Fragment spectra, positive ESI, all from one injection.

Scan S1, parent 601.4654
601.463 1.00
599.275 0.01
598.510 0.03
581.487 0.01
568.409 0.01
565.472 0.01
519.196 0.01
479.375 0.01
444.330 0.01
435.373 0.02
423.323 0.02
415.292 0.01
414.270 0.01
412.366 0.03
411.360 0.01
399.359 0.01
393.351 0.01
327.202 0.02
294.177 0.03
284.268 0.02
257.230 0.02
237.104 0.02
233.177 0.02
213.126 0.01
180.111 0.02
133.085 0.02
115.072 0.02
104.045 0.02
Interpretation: Ion formula probably C32H66NaO8+. This ion alone may not settle the call. RT = 8.3 min

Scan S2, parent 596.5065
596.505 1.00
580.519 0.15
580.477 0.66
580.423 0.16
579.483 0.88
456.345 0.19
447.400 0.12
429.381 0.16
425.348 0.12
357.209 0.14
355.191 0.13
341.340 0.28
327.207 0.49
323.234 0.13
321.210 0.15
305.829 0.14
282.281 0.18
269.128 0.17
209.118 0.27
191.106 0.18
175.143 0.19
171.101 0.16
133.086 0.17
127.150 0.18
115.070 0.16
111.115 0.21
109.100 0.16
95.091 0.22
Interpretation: Ion formula probably C32H70NO8+. This scan alone may not settle the call. RT = 8.3 min

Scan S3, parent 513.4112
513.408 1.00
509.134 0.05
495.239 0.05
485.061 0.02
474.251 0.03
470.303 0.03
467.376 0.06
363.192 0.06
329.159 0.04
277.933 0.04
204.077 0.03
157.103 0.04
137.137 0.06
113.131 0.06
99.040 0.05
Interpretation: The ion is C28H58NaO6+. This ion alone may not settle the call. RT = 8.4 min

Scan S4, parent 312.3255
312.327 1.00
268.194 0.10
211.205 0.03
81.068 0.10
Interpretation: Ion formula probably C20H42NO+. This scan alone may not settle the call. RT = 8.4 min

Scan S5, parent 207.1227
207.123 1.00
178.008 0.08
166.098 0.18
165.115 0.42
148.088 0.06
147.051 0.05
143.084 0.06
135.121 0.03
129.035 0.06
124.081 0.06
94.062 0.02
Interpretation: The ion is C10H15N4O+. This scan alone may not settle the call. RT = 8.5 min

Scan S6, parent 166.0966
166.096 1.00 [precursor]
149.096 0.02
125.086 0.02
124.086 0.19 [C6H10N3+ (C2H2O lost)]
85.041 0.02
Interpretation: Likely formula C8H11N3O ([M+H]+, ion C8H12N3O+). This scan alone may not settle the call. Estimated probability 0.78. RT = 8.6 min

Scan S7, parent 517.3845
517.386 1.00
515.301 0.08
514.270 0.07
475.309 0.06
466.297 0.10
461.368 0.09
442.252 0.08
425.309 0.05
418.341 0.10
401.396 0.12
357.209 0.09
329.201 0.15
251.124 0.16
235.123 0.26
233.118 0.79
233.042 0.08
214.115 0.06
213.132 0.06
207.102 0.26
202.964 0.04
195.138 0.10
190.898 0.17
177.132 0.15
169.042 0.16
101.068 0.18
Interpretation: Ion formula probably C32H53O5+. This scan alone may not settle the call. RT = 8.6 min

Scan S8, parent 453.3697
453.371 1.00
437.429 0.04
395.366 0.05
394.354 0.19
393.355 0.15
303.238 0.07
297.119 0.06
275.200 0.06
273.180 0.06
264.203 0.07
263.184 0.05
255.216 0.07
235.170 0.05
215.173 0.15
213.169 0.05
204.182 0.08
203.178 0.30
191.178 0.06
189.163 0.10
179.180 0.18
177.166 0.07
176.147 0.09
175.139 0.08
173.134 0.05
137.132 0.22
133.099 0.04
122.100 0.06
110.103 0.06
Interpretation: The ion is C31H49O2+. This scan alone may not settle the call. RT = 8.8 min

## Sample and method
Species: Homo sapiens
Mass spectrometer: maXis
Preparation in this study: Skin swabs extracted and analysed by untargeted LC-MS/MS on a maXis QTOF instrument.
Clinical group: healthy
Material: skin swab
Data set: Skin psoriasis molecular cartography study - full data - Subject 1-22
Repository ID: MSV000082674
